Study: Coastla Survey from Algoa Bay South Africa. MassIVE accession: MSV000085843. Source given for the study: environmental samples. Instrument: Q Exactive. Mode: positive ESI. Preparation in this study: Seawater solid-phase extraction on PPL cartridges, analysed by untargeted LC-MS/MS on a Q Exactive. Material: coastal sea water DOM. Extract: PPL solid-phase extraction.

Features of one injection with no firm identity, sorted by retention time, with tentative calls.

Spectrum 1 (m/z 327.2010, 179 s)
81.0707,5% C6H9+
83.0497,6% C5H7O+
89.0603,100% C4H9O2+
95.0498,6% C6H7O+
99.0446,7% C5H7O2+
107.0860,6% C8H11+
109.0653,7% C7H9O+
119.0859,5% C9H11+
121.0655,6% C8H9O+
123.0810,6%
124.0761,9%
128.0711,5%
133.0861,55%
135.0807,5%
140.0707,8%
149.0967,5% C10H13O+
151.0758,5% C9H11O2+
154.0862,5%
163.0759,6% C10H11O2+
173.0964,5%
175.1121,6% C12H15O+
177.0907,5% C11H13O2+
177.1129,5% C8H17O4+
180.0880,10%
181.0913,8%
203.1070,8%
205.0854,5%
245.1183,6%
263.1283,6%
264.1246,9%
291.1299,9%
292.1200,14%
295.1297,5%
309.1437,18%
309.1852,6%
310.1285,31%
ID: [M+H]+ of C14H30O8; best candidate, uncertain: heptaethylene glycol, OCCOCCOCCOCCOCCOCCOCCO. Likely class: Organooxygen compounds. Confidence 0.66.
Candidates for C14H30O8 [M+H]+, with the chance of each: heptaethylene glycol, OCCOCCOCCOCCOCCOCCOCCO 66%; none of these 34%

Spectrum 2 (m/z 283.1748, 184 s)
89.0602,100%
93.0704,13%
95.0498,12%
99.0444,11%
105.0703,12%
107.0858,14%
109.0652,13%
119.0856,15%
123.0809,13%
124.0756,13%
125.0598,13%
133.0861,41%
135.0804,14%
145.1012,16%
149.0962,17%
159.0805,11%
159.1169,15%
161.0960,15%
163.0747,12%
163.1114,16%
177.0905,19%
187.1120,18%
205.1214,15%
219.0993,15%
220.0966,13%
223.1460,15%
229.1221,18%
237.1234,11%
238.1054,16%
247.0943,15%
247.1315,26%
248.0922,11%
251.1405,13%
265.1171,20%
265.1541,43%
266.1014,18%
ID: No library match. Formula: undetermined. Small ions: 124.0756 C7H10NO+, 109.0652 C7H9O+, 107.0858 C8H11+, 105.0703 C8H9+, 99.0444 C5H7O2+, 93.0704 C7H9+, 89.0602 C4H9O2+. Commonly read as 89.0602 (polyethylene glycol unit), though other structures fit.

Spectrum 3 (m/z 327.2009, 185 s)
83.0498,3%
87.0447,3%
89.0602,100% C4H9O2+
93.0706,3%
95.0498,3%
99.0447,2%
107.0860,3%
109.0650,3%
110.0604,2%
111.0445,3%
121.0653,3%
124.0759,4%
133.0860,51%
135.0807,4%
138.0914,3%
147.0808,3%
154.0865,4%
157.1013,3%
161.0966,3%
164.0711,3%
165.0548,2%
175.1121,4%
177.1125,10% C8H17O4+
185.0957,2%
203.1071,4%
217.1236,2%
245.1183,4%
264.1242,3%
282.1336,3%
291.1268,4%
292.1209,7%
309.0945,3%
309.1425,8%
309.1879,3%
310.1284,12%
327.1963,26%
ID: Tentatively heptaethylene glycol, OCCOCCOCCOCCOCCOCCOCCO or a related isomer (C14H30O8, [M+H]+). Confidence 0.67.
Candidates for C14H30O8 [M+H]+, with the chance of each: heptaethylene glycol, OCCOCCOCCOCCOCCOCCOCCO 13%; none of these 87%

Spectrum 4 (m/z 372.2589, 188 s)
87.0446,6% C4H7O2+
89.0602,100% C4H9O2+
99.0444,6% C5H7O2+
103.0394,7% C4H7O3+
109.0650,5% C7H9O+
133.0860,90%
135.0806,5%
145.1009,5%
165.0915,5% C10H13O2+
177.1124,20% C8H17O4+
187.1121,6% C13H15O+
189.0907,5% C12H13O2+
195.1215,5%
199.1117,5% C14H15O+
203.1069,8% C13H15O2+
227.1063,6%
229.1228,6%
231.1009,9%
245.1158,10%
247.1334,6%
249.1128,5%
273.1127,11%
273.1484,6%
275.1285,5%
291.1234,18%
301.1065,7%
309.0956,5%
309.1335,17%
319.1176,25%
319.1542,9%
327.2010,66% C14H31O8+
337.0909,7%
337.1282,46%
337.1649,11%
354.1489,6%
355.1393,29%
ID: C16H38NO8+; most likely C16H34O8 as [M+NH4]+. No structure assigned. A better scan would help confirm this. Confidence 0.76.
Candidates for C16H34O8 [M+NH4]+, with the chance of each: CCOCCOCCOCCOCCOCCOCCOCCO 10%; none of these 90%

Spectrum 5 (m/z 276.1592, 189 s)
93.0704,1% C7H9+
95.0497,1% C6H7O+
97.0652,1% C6H9O+
107.0859,1% C8H11+
109.0653,1% C7H9O+
111.0442,1% C6H7O2+
125.0600,2% C7H9O2+
137.0963,1% C9H13O+
138.0550,2% C7H8NO2+
139.0756,1% C8H11O2+
148.0752,1% C9H10NO+
149.0962,1% C10H13O+
152.0711,1% C8H10NO2+
153.0909,1% C9H13O2+
156.0655,1% C7H10NO3+
160.0760,1% C10H10NO+
165.0908,1% C10H13O2+
177.0912,1% C11H13O2+
181.0860,2% C10H13O3+
191.1186,1%
195.1015,1% C11H15O3+
216.1027,1% C13H14NO2+
218.1180,1% C13H16NO2+
223.0964,3%
223.1334,2% C13H19O3+
230.1184,1% C14H16NO2+
230.1544,1% C15H20NO+
231.1130,2%
232.1335,1% C14H18NO2+
241.1074,3%
241.1436,1%
258.0876,2%
258.1173,3%
258.1500,4% C16H20NO2+
259.1106,2%
276.1596,100% C16H22NO3+ (precursor)
ID: C16H22NO3+; most likely C16H21NO3 as [M+H]+. No structure assigned. Confidence 0.77.

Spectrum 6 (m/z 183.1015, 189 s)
79.0548,7% C6H7+
81.0705,19% C6H9+
85.0290,4% C4H5O2+
90.9481,7%
91.0547,4%
93.0703,22% C7H9+
95.0496,12% C6H7O+
95.0860,25% C7H11+
97.0652,27% C6H9O+
99.0445,55% C5H7O2+
105.0702,6% C8H9+
109.0652,11% C7H9O+
109.1015,15% C8H13+
113.9639,100%
119.0857,18% C9H11+
123.0442,7% C7H7O2+
123.0806,46%
124.0758,18%
125.0598,45% C7H9O2+
125.1074,8%
127.0738,20%
131.9743,31%
137.0601,6% C8H9O2+
137.0961,39% C9H13O+
138.0912,7%
141.0912,8% C8H13O2+
141.9587,18%
147.0804,15% C10H11O+
151.0388,4%
155.1066,14% C9H15O2+
159.9691,16%
165.0546,7%
165.0907,45% C10H13O2+
165.1027,6%
166.0863,6%
183.1014,28% C10H15O3+ (precursor)
ID: C10H15O3+; most likely C10H14O3 as [M+H]+. No structure assigned. Confidence 0.83.

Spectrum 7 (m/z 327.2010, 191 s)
87.0447,3%
89.0602,100% C4H9O2+
95.0497,1%
99.0445,1%
105.0700,1%
107.0706,2%
107.0858,1%
109.0649,1%
123.0806,1%
124.0759,2%
125.0599,1%
133.0860,56%
135.0805,1%
139.0753,1%
140.0706,1%
147.0802,1%
151.0755,1%
173.0965,1%
175.1115,1%
177.1123,10% C8H17O4+
189.0909,1%
195.1223,1%
203.1066,2%
217.1220,1%
231.1012,1%
239.1498,2%
245.1176,1%
264.1246,1%
283.1751,2%
291.1252,2%
292.1189,3%
309.0933,1%
309.1395,2%
309.1841,2%
310.1262,4%
327.1969,10%
ID: Tentatively heptaethylene glycol, OCCOCCOCCOCCOCCOCCOCCO or a related isomer (C14H30O8, [M+H]+). Confidence 0.69.
Candidates for C14H30O8 [M+H]+, with the chance of each: heptaethylene glycol, OCCOCCOCCOCCOCCOCCOCCO 14%; none of these 86%

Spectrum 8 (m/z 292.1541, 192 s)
83.0497,2% C5H7O+
93.0704,2% C7H9+
99.0446,1% C5H7O2+
109.0653,2% C7H9O+
123.0807,1%
124.0759,2% C7H10NO+
128.0709,1% C6H10NO2+
139.0754,1% C8H11O2+
151.0752,2% C9H11O2+
164.1070,1% C10H14NO+
204.1384,2% C13H18NO+
214.1235,2% C14H16NO+
218.1186,1% C13H16NO2+
221.1171,1% C13H17O3+
230.1182,2% C14H16NO2+
230.1542,1% C15H20NO+
232.0965,2% C13H14NO3+
232.1152,2%
232.1347,2%
239.1277,2% C13H19O4+
246.1140,3%
246.1510,2%
247.1080,2%
247.1443,2%
248.1653,2% C15H22NO2+
251.1396,2%
256.1351,2%
257.1030,3%
257.1366,1%
260.1305,1%
274.1052,6%
274.1457,7%
274.1819,3%
275.1060,2%
275.1391,3%
292.1552,100% C16H22NO4+ (precursor)
ID: C16H22NO4+; most likely C16H21NO4 as [M+H]+. No structure assigned. Confidence 0.79.
Candidates for C16H21NO4 [M+H]+, with the chance of each: 4-cyano-4-(3,4-dimethoxyphenyl)-5-methylhexanoic acid, COc1ccc(C(C#N)(CCC(=O)O)C(C)C)cc1OC 18%; COc1ccc(NC(=O)CC2(CC(=O)O)CCCC2)cc1 18%; COc1cccc(NC(=O)CC2(CC(=O)O)CCCC2)c1 9%; COc1ccccc1NC(=O)CC1(CC(=O)O)CCCC1 4%; none of these 51%

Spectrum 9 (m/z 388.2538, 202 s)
87.0446,4% C4H7O2+
89.0602,100% C4H9O2+
97.0653,1%
107.0705,1%
109.0651,1%
131.0702,1%
133.0860,69%
177.1122,17% C8H17O4+
203.1065,1%
221.1384,2%
239.1496,1%
261.1125,1%
283.1751,3%
289.1099,1%
289.1430,1%
307.1167,2%
307.1538,1%
317.1371,2%
325.1264,1%
327.2020,3%
335.1110,2%
335.1445,3%
353.1213,5%
353.1595,2%
370.1743,2%
371.1309,2%
371.2276,23% C16H35O9+
ID: [M+NH4]+ of C16H34O9; best candidate, uncertain: Octaethylene glycol, OCCOCCOCCOCCOCCOCCOCCOCCO. Likely class: Organooxygen compounds. Confidence 0.60.
Candidates for C16H34O9 [M+NH4]+, with the chance of each: Octaethylene glycol, OCCOCCOCCOCCOCCOCCOCCOCCO 60%; none of these 40%

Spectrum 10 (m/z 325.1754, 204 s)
95.0497,2% C6H7O+
99.0445,2% C5H7O2+
109.0652,2% C7H9O+
124.0760,3% C7H10NO+
140.0705,5% C7H10NO2+
142.0979,2%
145.1010,2%
147.0806,2% C10H11O+
152.0708,2% C8H10NO2+
159.0806,2% C11H11O+
173.0961,2%
175.1121,2% C12H15O+
183.0772,2% C8H11N2O3+
191.1067,2% C12H15O2+
201.0914,2% C13H13O2+
210.1601,2%
215.1068,2% C14H15O2+
219.1020,2% C13H15O3+
234.1127,2% C13H16NO3+
251.1391,21% C13H19N2O3+
261.1155,3%
262.1067,3% C14H16NO4+
266.1626,19% C14H22N2O3+•
279.1317,3%
280.1166,3%
289.1151,3%
289.1490,2%
290.1036,2%
293.1133,3%
293.1502,3% C15H21N2O4+
307.1270,9%
307.1673,6%
308.1149,6%
308.1515,2%
310.1524,16% C15H22N2O5+•
325.1765,100% C16H25N2O5+ (precursor)
ID: Ion formula probably C16H25N2O5+. Confidence 0.69.

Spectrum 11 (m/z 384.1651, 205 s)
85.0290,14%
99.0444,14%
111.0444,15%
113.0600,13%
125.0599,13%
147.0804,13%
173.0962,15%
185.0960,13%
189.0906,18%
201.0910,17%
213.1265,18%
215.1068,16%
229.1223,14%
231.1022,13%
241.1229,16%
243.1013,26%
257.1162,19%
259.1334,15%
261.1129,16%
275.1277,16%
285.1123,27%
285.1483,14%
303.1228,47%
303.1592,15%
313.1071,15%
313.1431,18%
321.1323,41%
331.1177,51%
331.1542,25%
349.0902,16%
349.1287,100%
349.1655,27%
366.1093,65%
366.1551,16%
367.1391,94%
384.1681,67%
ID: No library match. Formula: undetermined. Losses from the precursor: NH3 to 367.1391, H2O to 366.1551, H2O + NH3 to 349.1287. Small ions: 125.0599 C7H9O2+, 113.0600 C6H9O2+, 111.0444 C6H7O2+, 99.0444 C5H7O2+.

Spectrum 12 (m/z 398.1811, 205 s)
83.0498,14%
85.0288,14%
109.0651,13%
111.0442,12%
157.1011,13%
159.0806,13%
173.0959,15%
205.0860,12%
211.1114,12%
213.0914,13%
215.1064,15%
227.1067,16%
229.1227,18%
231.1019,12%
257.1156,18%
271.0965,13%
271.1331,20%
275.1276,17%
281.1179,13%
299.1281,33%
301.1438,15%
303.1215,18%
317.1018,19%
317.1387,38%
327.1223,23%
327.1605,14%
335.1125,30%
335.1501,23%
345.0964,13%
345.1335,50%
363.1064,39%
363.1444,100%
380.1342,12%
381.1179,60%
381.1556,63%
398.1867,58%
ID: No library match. Formula: undetermined. Losses from the precursor: NH3 to 381.1556, H2O + NH3 to 363.1444. Small ions: 157.1011 C12H13+, 111.0442 C6H7O2+, 109.0651 C7H9O+, 85.0288 C4H5O2+.

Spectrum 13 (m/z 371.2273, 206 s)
81.0703,3%
83.0496,4% C5H7O+
84.0813,4%
87.0445,5% C4H7O2+
89.0602,100% C4H9O2+
95.0496,6% C6H7O+
95.0859,3%
99.0444,4%
105.0702,3%
109.0653,4%
111.0441,3%
119.0858,4%
123.0806,5%
125.0599,4%
127.1230,11%
133.0860,59%
135.0803,4%
139.0753,3%
149.0959,3%
159.0797,3%
161.0960,4%
163.0752,5% C10H11O2+
175.0748,3%
177.1127,11% C8H17O4+
196.1806,23%
214.1911,6%
247.0958,3%
290.1412,3%
318.1030,4%
318.1388,6%
336.1141,8%
336.1468,9%
353.1193,7%
354.1173,9%
354.1576,7%
371.2246,13% C16H35O9+ (precursor)
ID: Ion formula probably C16H35O9+. Confidence 0.84.

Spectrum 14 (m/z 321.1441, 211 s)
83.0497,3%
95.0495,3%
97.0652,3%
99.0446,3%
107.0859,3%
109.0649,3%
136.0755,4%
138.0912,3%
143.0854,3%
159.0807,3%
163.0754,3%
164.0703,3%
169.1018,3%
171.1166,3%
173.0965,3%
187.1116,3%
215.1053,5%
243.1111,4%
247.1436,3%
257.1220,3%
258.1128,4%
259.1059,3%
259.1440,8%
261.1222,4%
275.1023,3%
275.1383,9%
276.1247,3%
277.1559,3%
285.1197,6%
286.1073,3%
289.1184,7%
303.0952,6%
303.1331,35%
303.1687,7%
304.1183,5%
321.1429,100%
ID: The ion is C16H21N2O5+. A better scan would help confirm this.

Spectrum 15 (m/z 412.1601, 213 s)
83.0497,11% C5H7O+
95.0496,15% C6H7O+
109.0651,12% C7H9O+
161.0963,11%
173.0961,13%
215.1068,13% C14H15O2+
223.1120,12% C16H15O+
225.1275,13% C16H17O+
227.1070,13% C15H15O2+
229.1225,11% C15H17O2+
241.1222,14% C16H17O2+
243.1015,19% C15H15O3+
243.1378,13% C16H19O2+
253.1222,13% C17H17O2+
257.1171,15% C16H17O3+
261.1128,12% C15H17O4+
269.1167,17% C17H17O3+
271.1328,20% C17H19O3+
285.1122,24% C17H17O4+
287.1284,16% C17H19O4+
289.1069,18% C16H17O5+
303.1234,19% C17H19O5+
313.1062,14%
313.1432,22%
317.1398,12%
331.1174,42% C18H19O6+
331.1543,30%
341.1387,23%
349.1288,55% C18H21O7+
359.1122,40% C19H19O7+
359.1497,45%
377.1230,80% C19H21O8+
377.1605,60%
394.1490,19% C19H24NO8+
395.1302,100%
395.1696,23%
ID: C19H26NO9+; most likely C19H22O9 as [M+NH4]+. No structure assigned. Confidence 0.89.

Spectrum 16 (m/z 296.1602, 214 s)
83.0496,1% C5H7O+
87.0446,9% C4H7O2+
89.0602,10%
103.0394,21% C4H7O3+
103.0756,1% C5H11O2+
124.0759,1% C7H10NO+
131.0703,7% C6H11O3+
133.0862,3%
147.0653,3% C6H11O4+
147.0800,1% C10H11O+
162.1025,22% C9H12N3+
163.0964,1% C7H15O4+
173.0957,1%
175.0966,3% C8H15O4+
177.1121,3%
191.0912,2%
215.1067,2%
216.1144,3%
218.1188,1%
223.9925,1%
232.1318,2%
233.1159,2%
236.0910,2% C12H14NO4+
236.1642,2%
250.1084,1% C13H16NO4+
250.1450,1%
251.1468,3%
260.1267,2%
261.1125,3%
269.1604,2%
278.1045,2%
278.1432,5%
278.1765,3%
279.1201,1%
279.1474,5%
296.1599,100% C14H22N3O4+ (precursor)
ID: C14H22N3O4+; most likely C14H21N3O4 as [M+H]+. No structure assigned. A better scan would help confirm this. Confidence 0.71.
Candidates for C14H21N3O4 [M+H]+, with the chance of each: Cc1cc2nc(N)n(CC(O)C(O)C(O)CO)c2cc1C (in silico) 16%; none of these 84%
